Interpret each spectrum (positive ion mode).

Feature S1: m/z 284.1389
115.0865 35
125.0709 36
130.0652 999 C9H8N+
132.0807 112 C9H10N+
153.0657 46 C7H9N2O2+
170.0600 212 C11H8NO+
197.0122 38
243.0876 403
273.0945 87
284.1392 483 C16H18N3O2+ (precursor)
Interpretation: [M+H]+ of C16H17N3O2; a weak lead is cyclo(L-Trp-L-Pro), O=C1NC(Cc2c[nH]c3ccccc23)C(=O)N2CCCC12 or something close to it. Class: Carboxylic acids and derivatives. It comes off at 8.3 min.
Structure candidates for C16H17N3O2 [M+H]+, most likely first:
- cyclo(L-Trp-L-Pro), O=C1NC(Cc2c[nH]c3ccccc23)C(=O)N2CCCC12 0.65
- not listed 0.35

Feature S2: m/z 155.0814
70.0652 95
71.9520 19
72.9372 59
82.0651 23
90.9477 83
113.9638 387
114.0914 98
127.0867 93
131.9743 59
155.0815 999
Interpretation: Composition C7H11N2O2+; not identified further. It comes off at 8.3 min.

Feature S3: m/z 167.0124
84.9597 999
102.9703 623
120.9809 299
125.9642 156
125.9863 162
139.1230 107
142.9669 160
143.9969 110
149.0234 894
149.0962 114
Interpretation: Formula: undetermined. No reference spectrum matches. It comes off at 8.4 min.

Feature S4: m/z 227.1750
69.0700 20 C5H9+
86.0964 499 C5H12N+
114.0914 31 C6H12NO+
154.1590 150 C10H20N+ (loss of C2H3NO2)
182.1540 180 C11H20NO+ (loss of CH3NO)
185.0709 17
199.1805 319 C11H23N2O+ (loss of CO)
200.1840 20
213.0659 72
227.1754 999 C12H23N2O2+ (precursor)
Interpretation: [M+H]+ of C12H22N2O2; a weak lead is Cyclo(L-leucyl-leucyl), CC(C)CC1NC(=O)C(CC(C)C)NC1=O or something close to it. It comes off at 8.7 min.
Structure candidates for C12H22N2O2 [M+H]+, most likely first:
- Cyclo(L-leucyl-leucyl), CC(C)CC1NC(=O)C(CC(C)C)NC1=O 0.50
- Cyclo-(Leu-Ile), CCC(C)C1N=C(O)C(CC(C)C)N=C1O 0.04
- not listed 0.46

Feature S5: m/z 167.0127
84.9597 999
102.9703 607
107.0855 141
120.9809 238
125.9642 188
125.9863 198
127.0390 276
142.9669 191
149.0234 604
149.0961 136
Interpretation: Formula: undetermined. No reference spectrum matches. It comes off at 8.8 min.

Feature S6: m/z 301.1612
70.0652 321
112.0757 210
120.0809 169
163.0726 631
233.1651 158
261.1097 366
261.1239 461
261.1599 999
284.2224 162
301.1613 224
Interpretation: Small ions: 70.0652 C4H8N+. Possible markers: 70.0652 (proline immonium). Formula: undetermined. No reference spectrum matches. It comes off at 8.8 min.

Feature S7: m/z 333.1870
163.0726 999 C6H7N6+
195.0990 475
209.1147 100
225.1095 132
239.1251 601 C9H15N6O2+ (loss of C3H10O3)
260.1648 150
292.0839 52
293.1334 173
309.1559 106
316.2267 250
Interpretation: Ion formula probably C12H25N6O5+. This spectrum alone may not be enough to confirm it. It comes off at 8.8 min.
Structure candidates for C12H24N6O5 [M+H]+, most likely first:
- COCN(COC)c1nc(NCO)nc(N(COC)COC)n1 0.12
- COCNc1nc(N(CO)COC)nc(N(COC)COC)n1 0.07
- COCN(C)c1nc(N(CO)COC)nc(N(CO)COC)n1 0.03
- not listed 0.78

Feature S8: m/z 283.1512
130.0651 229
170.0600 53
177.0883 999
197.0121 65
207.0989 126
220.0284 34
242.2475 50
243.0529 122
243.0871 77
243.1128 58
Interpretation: Small ions: 130.0651 C9H8N+. Possible markers: 130.0651 (indole methylene). Formula: undetermined. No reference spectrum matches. It comes off at 8.8 min.

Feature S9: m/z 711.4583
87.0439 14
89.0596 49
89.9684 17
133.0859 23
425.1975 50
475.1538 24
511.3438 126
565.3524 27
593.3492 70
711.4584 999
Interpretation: Small ions: 133.0859 C6H13O3+, 89.0596 C4H9O2+, 87.0439 C4H7O2+. Possible markers: 133.0859 (polyethylene glycol unit), 89.0596 (polyethylene glycol unit). Formula: undetermined. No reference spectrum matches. It comes off at 9.0 min.

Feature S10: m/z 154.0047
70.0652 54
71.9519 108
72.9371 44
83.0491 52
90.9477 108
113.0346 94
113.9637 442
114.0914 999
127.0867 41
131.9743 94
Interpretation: Formula: undetermined. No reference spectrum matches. It comes off at 9.0 min.

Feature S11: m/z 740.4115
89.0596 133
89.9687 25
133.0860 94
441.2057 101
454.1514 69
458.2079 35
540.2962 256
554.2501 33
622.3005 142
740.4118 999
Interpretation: Small ions: 133.0860 C6H13O3+, 89.0596 C4H9O2+. Possible markers: 133.0860 (polyethylene glycol unit), 89.0596 (polyethylene glycol unit). Formula: undetermined. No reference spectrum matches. It comes off at 9.1 min.

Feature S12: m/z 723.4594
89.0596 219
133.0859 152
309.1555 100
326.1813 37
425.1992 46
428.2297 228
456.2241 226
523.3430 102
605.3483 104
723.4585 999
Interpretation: Small ions: 133.0859 C6H13O3+, 89.0596 C4H9O2+. Possible markers: 133.0859 (polyethylene glycol unit), 89.0596 (polyethylene glycol unit). Formula: undetermined. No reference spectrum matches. It comes off at 9.1 min.

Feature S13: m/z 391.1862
81.0335 32 C5H5O+
99.0439 16
241.1337 15
242.1052 17
257.1282 542 C15H17N2O2+
258.1317 39
355.1649 12
373.1753 412 C20H25N2O5+ (loss of H2O)
374.1792 47
391.1860 999 C20H27N2O6+ (precursor)
Interpretation: C20H27N2O6+; most likely C20H26N2O6 as [M+H]+. No structure assigned. It comes off at 9.1 min.

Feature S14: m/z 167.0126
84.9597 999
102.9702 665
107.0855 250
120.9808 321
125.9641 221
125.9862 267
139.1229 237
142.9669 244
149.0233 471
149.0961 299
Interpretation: Formula: undetermined. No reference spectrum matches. It comes off at 9.1 min.

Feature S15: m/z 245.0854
70.0652 999 C4H8N+
98.0600 56
120.0808 767 C8H10N+
121.0839 40
144.0809 83 C10H10N+
154.0736 93
172.1119 27
205.0971 55
217.1336 301
245.0854 310 C12H13N4S+ (precursor)
Interpretation: Ion formula probably C12H13N4S+. This ion alone may not settle the call. It comes off at 9.2 min.

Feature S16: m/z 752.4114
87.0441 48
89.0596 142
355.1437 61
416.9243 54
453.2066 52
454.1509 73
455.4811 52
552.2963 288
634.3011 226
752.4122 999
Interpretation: Small ions: 89.0596 C4H9O2+, 87.0441 C4H7O2+. Possible markers: 89.0596 (polyethylene glycol unit). Formula: undetermined. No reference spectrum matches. It comes off at 9.2 min.

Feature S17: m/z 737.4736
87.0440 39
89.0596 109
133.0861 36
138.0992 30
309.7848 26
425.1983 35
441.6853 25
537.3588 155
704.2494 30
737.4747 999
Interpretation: Small ions: 133.0861 C6H13O3+, 89.0596 C4H9O2+, 87.0440 C4H7O2+. Possible markers: 133.0861 (polyethylene glycol unit), 89.0596 (polyethylene glycol unit). Formula: undetermined. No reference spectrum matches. It comes off at 9.2 min.

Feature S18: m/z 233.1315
57.0702 67 C4H9+
86.0965 122 C5H12N+
120.0809 117 C8H10N+
131.0638 38
132.0479 98 C5H10NOS+
149.0745 237 C5H13N2OS+ (loss of C5H8O)
156.1021 999 C8H14NO2+ (loss of C2H7NS)
157.1054 43
188.1435 427
233.1319 215 C10H21N2O2S+ (precursor)
Interpretation: Ion formula probably C10H21N2O2S+. This spectrum alone may not be enough to confirm it. It comes off at 9.2 min.

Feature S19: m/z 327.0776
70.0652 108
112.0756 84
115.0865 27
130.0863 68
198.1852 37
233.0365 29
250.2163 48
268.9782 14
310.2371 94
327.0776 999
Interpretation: Small ions: 130.0863 C6H12NO2+, 115.0865 C5H11N2O+, 112.0756 C6H10NO+, 70.0652 C4H8N+. Possible markers: 70.0652 (proline immonium). Formula: undetermined. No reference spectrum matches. It comes off at 9.2 min.

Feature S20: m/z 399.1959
199.0731 17
239.1249 17
305.1333 37
307.1491 21 C11H20N6NaO3+ (loss of C3H8O3)
337.1589 356 C12H22N6NaO4+ (loss of C2H6O2)
338.1622 33
339.1748 52 C12H24N6NaO4+ (loss of C2H4O2)
367.1695 52 C13H24N6NaO5+ (loss of CH4O)
369.1853 115 C13H26N6NaO5+ (loss of CH2O)
399.1963 999 C14H28N6NaO6+ (precursor)
Interpretation: Likely COCN(CO)c1nc(N(COC)COC)nc(N(COC)COC)n1 (C14H28N6O6, [M+Na]+). Class: Organonitrogen compounds. It comes off at 9.3 min.
Structure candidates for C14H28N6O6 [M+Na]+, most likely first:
- COCN(CO)c1nc(N(COC)COC)nc(N(COC)COC)n1 0.79
- COCN(COC)c1nc(N(COC)COC)nc(N(COC)OC)n1 0.06
- not listed 0.15

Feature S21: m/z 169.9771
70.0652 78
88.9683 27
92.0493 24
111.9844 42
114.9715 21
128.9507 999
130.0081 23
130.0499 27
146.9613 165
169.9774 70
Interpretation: Likely inorganic or metal-containing ion. It comes off at 9.3 min.

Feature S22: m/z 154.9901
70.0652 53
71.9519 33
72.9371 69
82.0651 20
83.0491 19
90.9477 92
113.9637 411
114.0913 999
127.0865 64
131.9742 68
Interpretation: Formula: undetermined. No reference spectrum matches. It comes off at 9.3 min.

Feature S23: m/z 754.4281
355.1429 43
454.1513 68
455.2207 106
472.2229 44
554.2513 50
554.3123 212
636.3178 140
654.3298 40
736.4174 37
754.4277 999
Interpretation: Precursor loses H2O to 736.4174. Formula: undetermined. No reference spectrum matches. It comes off at 9.3 min.

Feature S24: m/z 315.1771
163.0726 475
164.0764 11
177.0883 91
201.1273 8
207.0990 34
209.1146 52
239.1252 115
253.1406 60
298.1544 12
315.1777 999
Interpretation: Formula: undetermined. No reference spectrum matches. It comes off at 9.3 min.

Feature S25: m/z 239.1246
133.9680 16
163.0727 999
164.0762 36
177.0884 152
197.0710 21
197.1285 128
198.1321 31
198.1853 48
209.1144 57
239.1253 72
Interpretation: Formula: undetermined. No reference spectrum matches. It comes off at 9.3 min.

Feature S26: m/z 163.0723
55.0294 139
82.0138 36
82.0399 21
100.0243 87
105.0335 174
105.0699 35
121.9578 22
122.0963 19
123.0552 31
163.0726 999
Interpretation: Small ions: 123.0552 C6H7N2O+, 82.0399 C3H4N3+, 55.0294 C2H3N2+. Formula: undetermined. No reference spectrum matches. It comes off at 9.3 min.

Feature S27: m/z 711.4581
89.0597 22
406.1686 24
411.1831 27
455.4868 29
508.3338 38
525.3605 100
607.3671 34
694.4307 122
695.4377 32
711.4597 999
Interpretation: Precursor loses NH3 to 694.4307. Small ions: 89.0597 C4H9O2+. Possible markers: 89.0597 (polyethylene glycol unit). Formula: undetermined. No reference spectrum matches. It comes off at 9.3 min.

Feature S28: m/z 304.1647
120.0807 56 C8H10N+
141.1021 163 C7H13N2O+
169.0970 186 C8H13N2O2+
174.0550 69 C10H8NO2+
211.1075 999 C10H15N2O3+ (loss of C6H7N)
212.1113 47
261.1595 46 C15H21N2O2+ (loss of HNCO)
262.1632 211
263.1661 45
304.1659 46 C16H22N3O3+ (precursor)
Interpretation: C16H22N3O3+; most likely C16H21N3O3 as [M+H]+. No structure assigned. A better scan would help confirm this. It comes off at 9.3 min.
Structure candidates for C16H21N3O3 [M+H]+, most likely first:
- CC(C)CC1NC(=O)C(CC(=O)Nc2ccccc2)NC1=O (in silico) 0.13
- not listed 0.87

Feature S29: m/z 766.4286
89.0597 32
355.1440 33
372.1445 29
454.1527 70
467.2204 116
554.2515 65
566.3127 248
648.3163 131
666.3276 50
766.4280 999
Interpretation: Small ions: 89.0597 C4H9O2+. Formula: undetermined. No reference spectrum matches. It comes off at 9.3 min.

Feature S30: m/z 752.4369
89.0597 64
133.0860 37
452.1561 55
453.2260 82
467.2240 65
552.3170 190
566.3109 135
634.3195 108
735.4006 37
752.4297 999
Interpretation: Small ions: 133.0860 C6H13O3+, 89.0597 C4H9O2+. Possible markers: 133.0860 (polyethylene glycol unit), 89.0597 (polyethylene glycol unit). Formula: undetermined. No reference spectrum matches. It comes off at 9.4 min.

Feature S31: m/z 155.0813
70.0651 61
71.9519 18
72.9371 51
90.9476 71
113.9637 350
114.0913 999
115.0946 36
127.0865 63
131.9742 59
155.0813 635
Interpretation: Composition C7H11N2O2+; not identified further. Some main peaks are unassigned, so the spectrum may be mixed. It comes off at 9.4 min.

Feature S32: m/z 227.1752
86.0964 339 C5H12N+
154.1591 70 C10H20N+ (loss of C2H3NO2)
182.1541 174 C11H20NO+ (loss of CH3NO)
185.0711 241
185.1284 54 C9H17N2O2+ (loss of C3H6)
186.0745 77
186.1853 75
187.0866 86
199.1806 147 C11H23N2O+ (loss of CO)
227.1754 999 C12H23N2O2+ (precursor)
Interpretation: C12H23N2O2+; most likely C12H22N2O2 as [M+H]+. No structure assigned. Class: Carboxylic acids and derivatives. It comes off at 9.4 min.
Structure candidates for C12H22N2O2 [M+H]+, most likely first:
- Cyclo(L-leucyl-leucyl), CC(C)CC1NC(=O)C(CC(C)C)NC1=O 0.12
- cyclo(L-isoleucyl-isoleucyl), CCC(C)C1NC(=O)C(C(C)CC)NC1=O 0.06
- Cyclo-(Leu-Ile), CCC(C)C1N=C(O)C(CC(C)C)N=C1O 0.06
- 3,3,6,6-tetraethylpiperazine-2,5-dione, CCC1(CC)NC(=O)C(CC)(CC)NC1=O 0.03
- not listed 0.73

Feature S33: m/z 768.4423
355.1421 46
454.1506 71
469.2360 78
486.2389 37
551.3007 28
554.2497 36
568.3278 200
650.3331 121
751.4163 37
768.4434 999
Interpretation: Precursor loses NH3 to 751.4163. Formula: undetermined. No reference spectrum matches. It comes off at 9.5 min.

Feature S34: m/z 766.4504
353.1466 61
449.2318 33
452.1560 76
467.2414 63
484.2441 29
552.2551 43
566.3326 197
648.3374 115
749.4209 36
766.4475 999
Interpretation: Formula: undetermined. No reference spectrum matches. It comes off at 9.5 min.

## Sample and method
Species: Micromonospora chokoriensis
MS platform: Q Exactive
Preparation in this study: Bligh and Dyer liquid-liquid extraction of agar-grown cultures; dried lower layer reconstituted in methanol; LC-MS/MS on Q Exactive.
Study design: Micromonospora chokoriensis strains were grown on A1 agar and extracted to look for desferrioxamine and ferrioxamine siderophores.
Method: Q Exactive
Medium: A1 agar
Extract: Bligh and Dyer extraction, lower layer, methanol reconstituted
Project: Micromonospora DesFerrioxamines
Accession: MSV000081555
